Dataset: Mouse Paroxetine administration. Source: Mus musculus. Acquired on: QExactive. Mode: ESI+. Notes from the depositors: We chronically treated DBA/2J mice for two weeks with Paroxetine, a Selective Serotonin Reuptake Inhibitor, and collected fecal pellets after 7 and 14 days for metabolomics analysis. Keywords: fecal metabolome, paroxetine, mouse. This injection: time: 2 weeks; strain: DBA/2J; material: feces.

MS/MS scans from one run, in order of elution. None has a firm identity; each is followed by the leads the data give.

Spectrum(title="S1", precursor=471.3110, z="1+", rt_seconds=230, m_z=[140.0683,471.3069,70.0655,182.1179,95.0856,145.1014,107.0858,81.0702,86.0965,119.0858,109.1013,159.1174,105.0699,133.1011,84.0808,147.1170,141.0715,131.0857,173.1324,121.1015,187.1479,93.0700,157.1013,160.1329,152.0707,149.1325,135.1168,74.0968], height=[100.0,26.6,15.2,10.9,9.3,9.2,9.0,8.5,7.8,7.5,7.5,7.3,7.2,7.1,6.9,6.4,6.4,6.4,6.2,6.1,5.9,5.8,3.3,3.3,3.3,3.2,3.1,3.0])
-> Small ions: 173.1324 C13H17+, 159.1174 C12H15+, 147.1170 C11H15+, 145.1014 C11H13+, 133.1011 C10H13+, 131.0857 C10H11+, 121.1015 C9H13+, 119.0858 C9H11+, 109.1013 C8H13+, 107.0858 C8H11+, 105.0699 C8H9+, 95.0856 C7H11+, 93.0700 C7H9+, 86.0965 C5H12N+, 84.0808 C5H10N+, 81.0702 C6H9+, 70.0655 C4H8N+. Possible markers: 70.0655 (proline immonium). Formula: undetermined. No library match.

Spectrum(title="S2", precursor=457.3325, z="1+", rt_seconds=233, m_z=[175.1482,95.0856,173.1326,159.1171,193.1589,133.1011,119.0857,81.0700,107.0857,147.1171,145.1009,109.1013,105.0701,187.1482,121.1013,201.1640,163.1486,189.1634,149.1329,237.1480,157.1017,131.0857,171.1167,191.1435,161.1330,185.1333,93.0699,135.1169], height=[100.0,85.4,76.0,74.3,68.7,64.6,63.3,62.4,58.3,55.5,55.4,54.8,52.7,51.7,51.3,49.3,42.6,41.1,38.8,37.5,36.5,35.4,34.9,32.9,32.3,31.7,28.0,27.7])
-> Small ions: 173.1326 C13H17+, 171.1167 C13H15+, 163.1486 C12H19+, 161.1330 C12H17+, 159.1171 C12H15+, 157.1017 C12H13+, 149.1329 C11H17+, 147.1171 C11H15+, 145.1009 C11H13+, 135.1169 C10H15+, 133.1011 C10H13+, 131.0857 C10H11+, 121.1013 C9H13+, 119.0857 C9H11+, 109.1013 C8H13+, 107.0857 C8H11+, 105.0701 C8H9+, 95.0856 C7H11+, 93.0699 C7H9+, 81.0700 C6H9+. Formula: undetermined. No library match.

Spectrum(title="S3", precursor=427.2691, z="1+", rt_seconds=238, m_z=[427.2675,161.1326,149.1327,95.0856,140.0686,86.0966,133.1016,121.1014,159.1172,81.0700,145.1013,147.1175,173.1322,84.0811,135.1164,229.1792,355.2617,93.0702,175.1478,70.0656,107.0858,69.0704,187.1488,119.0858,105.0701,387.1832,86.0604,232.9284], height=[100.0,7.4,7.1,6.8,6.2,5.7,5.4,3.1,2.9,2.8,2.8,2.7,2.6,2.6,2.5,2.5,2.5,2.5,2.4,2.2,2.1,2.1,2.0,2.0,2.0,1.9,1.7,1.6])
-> Small ions: 173.1322 C13H17+, 161.1326 C12H17+, 159.1172 C12H15+, 149.1327 C11H17+, 147.1175 C11H15+, 145.1013 C11H13+, 135.1164 C10H15+, 133.1016 C10H13+, 121.1014 C9H13+, 119.0858 C9H11+, 107.0858 C8H11+, 105.0701 C8H9+, 95.0856 C7H11+, 93.0702 C7H9+, 86.0966 C5H12N+, 86.0604 C4H8NO+, 84.0811 C5H10N+, 81.0700 C6H9+, 70.0656 C4H8N+, 69.0704 C5H9+. Possible markers: 86.0966 (leucine or isoleucine immonium), 84.0811 (lysine or pipecolate immonium), 70.0656 (proline immonium). Formula: undetermined. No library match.

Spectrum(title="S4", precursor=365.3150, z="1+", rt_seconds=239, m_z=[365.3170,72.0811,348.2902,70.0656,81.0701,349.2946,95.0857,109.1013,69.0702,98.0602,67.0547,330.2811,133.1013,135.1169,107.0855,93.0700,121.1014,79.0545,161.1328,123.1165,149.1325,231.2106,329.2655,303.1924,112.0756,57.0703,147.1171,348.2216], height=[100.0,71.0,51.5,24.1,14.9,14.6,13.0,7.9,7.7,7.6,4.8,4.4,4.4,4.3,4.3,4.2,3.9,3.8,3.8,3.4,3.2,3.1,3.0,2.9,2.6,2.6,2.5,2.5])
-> A weak lead: FA 18:3;O amide of putrescine, C22H40N2O2, [M+H]+. Estimated probability 0.84.
Peak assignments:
  365.3170: C22H41N2O2+ precursor
  348.2902: C22H38NO2+ loss of NH3
  330.2811: C22H36NO+ loss of H2O + NH3
  231.2106: C17H27+
  161.1328: C12H17+
  149.1325: C11H17+
  135.1169: C10H15+
  133.1013: C10H13+
  123.1165: C9H15+
  121.1014: C9H13+
  109.1013: C8H13+
  107.0855: C8H11+
  98.0602: C5H8NO+
  95.0857: C7H11+
  93.0700: C7H9+
  81.0701: C6H9+
  79.0545: C6H7+
  72.0811: C4H10N+
  70.0656: C4H8N+
  69.0702: C5H9+
  67.0547: C5H7+

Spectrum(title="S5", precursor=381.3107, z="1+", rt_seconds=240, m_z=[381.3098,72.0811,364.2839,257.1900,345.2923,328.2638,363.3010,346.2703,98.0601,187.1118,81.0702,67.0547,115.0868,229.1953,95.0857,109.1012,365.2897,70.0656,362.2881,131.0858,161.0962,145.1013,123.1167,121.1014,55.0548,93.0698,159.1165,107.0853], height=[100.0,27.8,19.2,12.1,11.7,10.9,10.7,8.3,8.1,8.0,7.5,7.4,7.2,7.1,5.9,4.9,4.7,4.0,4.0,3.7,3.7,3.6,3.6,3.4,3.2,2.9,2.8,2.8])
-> Ion C22H41N2O3+, likely [M+H]+ of C22H40N2O3; structure open. A better scan would help confirm this. Estimated probability 0.75.
Peak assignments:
  381.3098: C22H41N2O3+ precursor
  364.2839: C22H38NO3+ loss of NH3
  363.3010: C22H39N2O2+ loss of H2O
  345.2923: C22H37N2O+ loss of 2 H2O
  328.2638: C22H34NO+ loss of 2 H2O + NH3
  187.1118: C13H15O+
  161.0962: C11H13O+
  159.1165: C12H15+
  145.1013: C11H13+
  131.0858: C10H11+
  123.1167: C9H15+
  121.1014: C9H13+
  115.0868: C5H11N2O+
  109.1012: C8H13+
  107.0853: C8H11+
  98.0601: C5H8NO+
  95.0857: C7H11+
  93.0698: C7H9+
  81.0702: C6H9+
  72.0811: C4H10N+
  70.0656: C4H8N+
  67.0547: C5H7+
  55.0548: C4H7+

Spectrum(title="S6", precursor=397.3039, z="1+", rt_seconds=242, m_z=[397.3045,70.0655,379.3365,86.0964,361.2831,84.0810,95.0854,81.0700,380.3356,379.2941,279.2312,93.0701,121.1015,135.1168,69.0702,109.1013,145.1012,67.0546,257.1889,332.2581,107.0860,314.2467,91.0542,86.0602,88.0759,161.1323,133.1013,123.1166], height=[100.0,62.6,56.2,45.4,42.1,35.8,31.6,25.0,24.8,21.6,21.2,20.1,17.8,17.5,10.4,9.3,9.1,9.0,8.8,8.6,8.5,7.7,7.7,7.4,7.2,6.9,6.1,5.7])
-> Tentative composition C22H41N2O4+. A better scan would help confirm this. Estimated probability 0.74.
Peak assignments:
  397.3045: C22H41N2O4+ precursor
  379.2941: C22H39N2O3+ loss of H2O
  332.2581: C21H34NO2+ loss of CH7NO2
  314.2467: C21H32NO+ loss of CH9NO3
  279.2312: C18H31O2+
  161.1323: C12H17+
  145.1012: C11H13+
  135.1168: C10H15+
  133.1013: C10H13+
  123.1166: C9H15+
  121.1015: C9H13+
  109.1013: C8H13+
  107.0860: C8H11+
  95.0854: C7H11+
  93.0701: C7H9+
  91.0542: C7H7+
  88.0759: C4H10NO+
  86.0964: C5H12N+
  86.0602: C4H8NO+
  84.0810: C5H10N+
  81.0700: C6H9+
  70.0655: C4H8N+
  69.0702: C5H9+
  67.0546: C5H7+

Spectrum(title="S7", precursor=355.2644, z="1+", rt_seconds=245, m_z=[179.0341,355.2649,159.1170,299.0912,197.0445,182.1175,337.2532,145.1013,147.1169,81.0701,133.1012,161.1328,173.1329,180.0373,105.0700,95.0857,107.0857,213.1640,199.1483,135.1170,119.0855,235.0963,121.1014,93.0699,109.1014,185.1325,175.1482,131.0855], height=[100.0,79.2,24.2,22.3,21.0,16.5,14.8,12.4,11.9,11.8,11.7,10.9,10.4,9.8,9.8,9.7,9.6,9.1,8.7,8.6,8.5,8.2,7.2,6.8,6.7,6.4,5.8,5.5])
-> Composition C24H35O2+; not identified further. May be an in-source fragment.

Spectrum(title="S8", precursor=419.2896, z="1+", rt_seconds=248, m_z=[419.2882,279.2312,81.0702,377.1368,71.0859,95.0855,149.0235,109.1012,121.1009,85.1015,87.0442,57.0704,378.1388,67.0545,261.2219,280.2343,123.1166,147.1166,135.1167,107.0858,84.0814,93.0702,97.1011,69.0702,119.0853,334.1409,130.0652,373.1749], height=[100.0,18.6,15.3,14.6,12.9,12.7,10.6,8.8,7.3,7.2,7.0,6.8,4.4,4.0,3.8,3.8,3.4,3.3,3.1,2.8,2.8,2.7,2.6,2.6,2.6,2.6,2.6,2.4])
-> Small ions: 147.1166 C11H15+, 135.1167 C10H15+, 130.0652 C9H8N+, 123.1166 C9H15+, 121.1009 C9H13+, 119.0853 C9H11+, 109.1012 C8H13+, 107.0858 C8H11+, 97.1011 C7H13+, 95.0855 C7H11+, 93.0702 C7H9+, 87.0442 C4H7O2+, 85.1015 C6H13+, 84.0814 C5H10N+, 81.0702 C6H9+, 71.0859 C5H11+, 69.0702 C5H9+, 67.0545 C5H7+, 57.0704 C4H9+. Formula: undetermined. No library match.

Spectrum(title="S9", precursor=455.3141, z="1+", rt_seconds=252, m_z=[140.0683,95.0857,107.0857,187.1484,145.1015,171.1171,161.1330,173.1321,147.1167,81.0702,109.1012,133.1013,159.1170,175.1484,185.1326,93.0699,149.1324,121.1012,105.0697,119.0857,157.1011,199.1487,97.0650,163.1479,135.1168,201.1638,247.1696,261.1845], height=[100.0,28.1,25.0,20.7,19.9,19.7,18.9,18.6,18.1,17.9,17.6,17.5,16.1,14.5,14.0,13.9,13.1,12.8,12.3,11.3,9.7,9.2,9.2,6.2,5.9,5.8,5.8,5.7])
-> Composition C29H43O4+; not identified further. Estimated probability 1.00.
Peak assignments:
  261.1845: C17H25O2+
  247.1696: C16H23O2+
  201.1638: C15H21+
  199.1487: C15H19+
  187.1484: C14H19+
  185.1326: C14H17+
  175.1484: C13H19+
  173.1321: C13H17+
  171.1171: C13H15+
  163.1479: C12H19+
  161.1330: C12H17+
  159.1170: C12H15+
  157.1011: C12H13+
  149.1324: C11H17+
  147.1167: C11H15+
  145.1015: C11H13+
  135.1168: C10H15+
  133.1013: C10H13+
  121.1012: C9H13+
  119.0857: C9H11+
  109.1012: C8H13+
  107.0857: C8H11+
  105.0697: C8H9+
  97.0650: C6H9O+
  95.0857: C7H11+
  93.0699: C7H9+
  81.0702: C6H9+

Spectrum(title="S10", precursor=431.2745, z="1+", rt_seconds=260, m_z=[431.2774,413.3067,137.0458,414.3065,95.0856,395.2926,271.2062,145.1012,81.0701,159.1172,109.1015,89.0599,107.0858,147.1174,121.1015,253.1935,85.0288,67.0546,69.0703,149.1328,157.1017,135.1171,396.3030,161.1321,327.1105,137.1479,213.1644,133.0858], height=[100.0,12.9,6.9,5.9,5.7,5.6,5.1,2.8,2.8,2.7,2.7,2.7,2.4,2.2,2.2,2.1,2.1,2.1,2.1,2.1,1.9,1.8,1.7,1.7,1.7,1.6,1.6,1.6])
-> Small ions: 161.1321 C12H17+, 159.1172 C12H15+, 157.1017 C12H13+, 149.1328 C11H17+, 147.1174 C11H15+, 145.1012 C11H13+, 135.1171 C10H15+, 121.1015 C9H13+, 109.1015 C8H13+, 107.0858 C8H11+, 95.0856 C7H11+, 89.0599 C4H9O2+, 85.0288 C4H5O2+, 81.0701 C6H9+, 69.0703 C5H9+, 67.0546 C5H7+. Possible markers: 89.0599 (polyethylene glycol unit). Formula: undetermined. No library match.

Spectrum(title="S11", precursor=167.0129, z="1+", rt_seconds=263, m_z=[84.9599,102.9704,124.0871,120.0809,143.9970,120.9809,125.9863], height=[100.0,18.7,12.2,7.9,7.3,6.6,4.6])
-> Probably not a sample metabolite as such: calcium adduct ion, CaC5H7N2O2+. Estimated probability 0.86.

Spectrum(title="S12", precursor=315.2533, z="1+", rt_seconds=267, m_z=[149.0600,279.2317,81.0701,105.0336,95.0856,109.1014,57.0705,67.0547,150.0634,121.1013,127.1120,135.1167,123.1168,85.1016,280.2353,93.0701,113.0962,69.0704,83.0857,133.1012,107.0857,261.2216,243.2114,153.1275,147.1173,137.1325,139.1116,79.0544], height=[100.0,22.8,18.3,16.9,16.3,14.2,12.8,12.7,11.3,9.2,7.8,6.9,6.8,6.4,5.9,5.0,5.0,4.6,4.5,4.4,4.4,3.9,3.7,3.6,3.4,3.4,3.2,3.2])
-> Composition C18H35O4+; not identified further. Estimated probability 1.00.
Peak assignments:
  279.2317: C18H31O2+ loss of 2 H2O
  135.1167: C10H15+
  133.1012: C10H13+
  127.1120: C8H15O+
  123.1168: C9H15+
  121.1013: C9H13+
  113.0962: C7H13O+
  109.1014: C8H13+
  107.0857: C8H11+
  105.0336: C7H5O+
  95.0856: C7H11+
  93.0701: C7H9+
  85.1016: C6H13+
  83.0857: C6H11+
  81.0701: C6H9+
  69.0704: C5H9+
  67.0547: C5H7+
  57.0705: C4H9+

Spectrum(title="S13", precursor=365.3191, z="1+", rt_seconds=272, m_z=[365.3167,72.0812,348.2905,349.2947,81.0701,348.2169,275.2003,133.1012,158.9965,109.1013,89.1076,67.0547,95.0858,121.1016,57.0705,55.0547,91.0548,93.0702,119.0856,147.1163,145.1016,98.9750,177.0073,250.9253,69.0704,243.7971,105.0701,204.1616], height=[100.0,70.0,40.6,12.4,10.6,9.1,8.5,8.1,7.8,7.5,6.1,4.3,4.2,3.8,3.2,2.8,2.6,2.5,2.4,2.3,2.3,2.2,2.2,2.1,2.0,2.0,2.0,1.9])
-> A weak lead: FA 18:3;O amide of putrescine, C22H40N2O2, [M+H]+. Estimated probability 0.54.
Peak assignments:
  365.3167: C22H41N2O2+ precursor
  348.2905: C22H38NO2+ loss of NH3
  133.1012: C10H13+
  121.1016: C9H13+
  109.1013: C8H13+
  95.0858: C7H11+
  89.1076: C4H13N2+
  81.0701: C6H9+
  72.0812: C4H10N+
  67.0547: C5H7+
  57.0705: C4H9+

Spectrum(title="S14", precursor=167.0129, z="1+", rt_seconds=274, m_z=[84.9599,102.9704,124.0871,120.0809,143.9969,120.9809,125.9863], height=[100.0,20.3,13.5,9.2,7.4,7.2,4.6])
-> Probably not a sample metabolite as such: calcium adduct ion, CaC5H7N2O2+. Estimated probability 0.86.

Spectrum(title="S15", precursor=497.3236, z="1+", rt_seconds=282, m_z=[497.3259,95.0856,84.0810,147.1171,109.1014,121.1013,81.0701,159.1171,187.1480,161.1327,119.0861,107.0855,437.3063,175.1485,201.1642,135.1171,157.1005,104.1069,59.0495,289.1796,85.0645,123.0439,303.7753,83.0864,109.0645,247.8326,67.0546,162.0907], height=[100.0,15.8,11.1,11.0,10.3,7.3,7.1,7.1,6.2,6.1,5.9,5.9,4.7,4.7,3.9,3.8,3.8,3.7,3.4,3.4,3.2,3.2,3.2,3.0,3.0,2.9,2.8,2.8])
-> Small ions: 161.1327 C12H17+, 159.1171 C12H15+, 157.1005 C12H13+, 147.1171 C11H15+, 135.1171 C10H15+, 121.1013 C9H13+, 119.0861 C9H11+, 109.1014 C8H13+, 107.0855 C8H11+, 104.1069 C5H14NO+, 95.0856 C7H11+, 84.0810 C5H10N+, 83.0864 C6H11+, 81.0701 C6H9+, 67.0546 C5H7+, 59.0495 C3H7O+. Possible markers: 104.1069 (choline), 84.0810 (lysine or pipecolate immonium). Candidate ion formulas, none certain: C26H45N2O7+, score 0.11. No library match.

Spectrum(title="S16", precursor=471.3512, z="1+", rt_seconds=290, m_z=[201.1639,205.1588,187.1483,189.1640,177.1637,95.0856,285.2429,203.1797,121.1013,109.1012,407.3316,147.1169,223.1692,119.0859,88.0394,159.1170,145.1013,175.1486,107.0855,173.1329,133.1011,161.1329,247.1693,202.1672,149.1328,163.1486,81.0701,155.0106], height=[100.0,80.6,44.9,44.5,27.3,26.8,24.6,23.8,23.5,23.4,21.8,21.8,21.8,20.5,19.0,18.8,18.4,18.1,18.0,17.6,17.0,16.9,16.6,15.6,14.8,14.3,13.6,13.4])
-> Small ions: 173.1329 C13H17+, 163.1486 C12H19+, 161.1329 C12H17+, 159.1170 C12H15+, 149.1328 C11H17+, 147.1169 C11H15+, 145.1013 C11H13+, 133.1011 C10H13+, 121.1013 C9H13+, 119.0859 C9H11+, 109.1012 C8H13+, 107.0855 C8H11+, 95.0856 C7H11+, 88.0394 C3H6NO2+, 81.0701 C6H9+. Formula: undetermined. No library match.

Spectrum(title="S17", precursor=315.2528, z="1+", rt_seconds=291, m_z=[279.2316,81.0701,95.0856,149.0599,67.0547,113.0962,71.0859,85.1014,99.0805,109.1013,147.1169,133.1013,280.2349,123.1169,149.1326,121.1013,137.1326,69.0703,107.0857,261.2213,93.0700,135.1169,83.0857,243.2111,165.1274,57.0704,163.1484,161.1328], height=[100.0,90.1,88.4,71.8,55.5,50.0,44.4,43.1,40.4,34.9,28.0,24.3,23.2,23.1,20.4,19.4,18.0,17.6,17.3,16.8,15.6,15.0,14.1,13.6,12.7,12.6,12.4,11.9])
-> A weak lead: FA 18:1;O2, C18H34O4, [M+H]+. Estimated probability 0.50.
Peak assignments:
  279.2316: C18H31O2+ loss of 2 H2O
  261.2213: C18H29O+ loss of 3 H2O
  243.2111: C18H27+ loss of H8O4
  165.1274: C11H17O+
  163.1484: C12H19+
  161.1328: C12H17+
  149.1326: C11H17+
  147.1169: C11H15+
  137.1326: C10H17+
  135.1169: C10H15+
  133.1013: C10H13+
  123.1169: C9H15+
  121.1013: C9H13+
  113.0962: C7H13O+
  109.1013: C8H13+
  107.0857: C8H11+
  99.0805: C6H11O+
  95.0856: C7H11+
  93.0700: C7H9+
  85.1014: C6H13+
  83.0857: C6H11+
  81.0701: C6H9+
  71.0859: C5H11+
  69.0703: C5H9+
  67.0547: C5H7+
  57.0704: C4H9+

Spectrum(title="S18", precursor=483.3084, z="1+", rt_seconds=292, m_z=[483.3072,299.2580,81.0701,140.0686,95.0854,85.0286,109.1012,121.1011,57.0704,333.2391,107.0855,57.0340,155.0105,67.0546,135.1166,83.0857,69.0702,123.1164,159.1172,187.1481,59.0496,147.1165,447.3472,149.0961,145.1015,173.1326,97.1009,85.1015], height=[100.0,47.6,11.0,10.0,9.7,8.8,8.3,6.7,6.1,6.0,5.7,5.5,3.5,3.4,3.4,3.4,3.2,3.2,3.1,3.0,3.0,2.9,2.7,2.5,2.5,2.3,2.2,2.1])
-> Ion C28H44NaO5+, likely [M+Na]+ of C28H44O5; structure open. A better scan would help confirm this. Estimated probability 0.82.
Peak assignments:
  483.3072: C28H44NaO5+ precursor
  333.2391: C19H34NaO3+
  299.2580: C18H35O3+
  187.1481: C14H19+
  173.1326: C13H17+
  159.1172: C12H15+
  149.0961: C10H13O+
  147.1165: C11H15+
  145.1015: C11H13+
  135.1166: C10H15+
  123.1164: C9H15+
  121.1011: C9H13+
  109.1012: C8H13+
  107.0855: C8H11+
  97.1009: C7H13+
  95.0854: C7H11+
  85.1015: C6H13+
  85.0286: C4H5O2+
  83.0857: C6H11+
  81.0701: C6H9+
  69.0702: C5H9+
  67.0546: C5H7+
  59.0496: C3H7O+
  57.0704: C4H9+
  57.0340: C3H5O+

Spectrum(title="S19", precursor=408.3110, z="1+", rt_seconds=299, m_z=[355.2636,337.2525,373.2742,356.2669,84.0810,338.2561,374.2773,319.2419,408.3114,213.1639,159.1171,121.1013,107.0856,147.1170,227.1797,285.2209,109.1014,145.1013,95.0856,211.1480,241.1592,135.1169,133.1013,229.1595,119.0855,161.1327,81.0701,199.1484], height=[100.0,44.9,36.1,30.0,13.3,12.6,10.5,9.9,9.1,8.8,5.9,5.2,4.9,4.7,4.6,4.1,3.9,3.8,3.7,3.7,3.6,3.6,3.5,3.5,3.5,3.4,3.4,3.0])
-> Tentatively 7alpha-hydroxy-3-oxo-5beta-cholan-24-oate, CC(CCC(=O)O)C1CCC2C3C(O)CC4CC(=O)CCC4(C)C3CCC12C or a related isomer (C24H38O4, [M+NH4]+). Class: Steroids and steroid derivatives. Estimated probability 0.68.
Peak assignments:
  408.3114: C24H42NO4+ precursor
  373.2742: C24H37O3+ loss of H2O + NH3
  355.2636: C24H35O2+ loss of 2 H2O + NH3
  337.2525: C24H33O+ loss of H9NO3
  319.2419: C24H31+ loss of H11NO4
  213.1639: C16H21+
  159.1171: C12H15+
  147.1170: C11H15+
  121.1013: C9H13+
  107.0856: C8H11+
Chance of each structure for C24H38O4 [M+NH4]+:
  7alpha-hydroxy-3-oxo-5beta-cholan-24-oate, CC(CCC(=O)O)C1CCC2C3C(O)CC4CC(=O)CCC4(C)C3CCC12C, p=0.41
  12alpha-hydroxy-3-oxo-5beta-cholan-24-oate, CC(CCC(=O)O)C1CCC2C3CCC4CC(=O)CCC4(C)C3CC(O)C12C, p=0.24
  3beta-Hydroxy-11-oxo-5beta-cholan-24-oic Acid, CC(CCC(=O)O)C1CCC2C3CCC4CC(O)CCC4(C)C3C(=O)CC12C, p=0.06
  CC(CCC(=O)O)C1CCC2C3CC(=O)C4CC(O)CCC4(C)C3CCC12C, p=0.05
  not listed, p=0.24
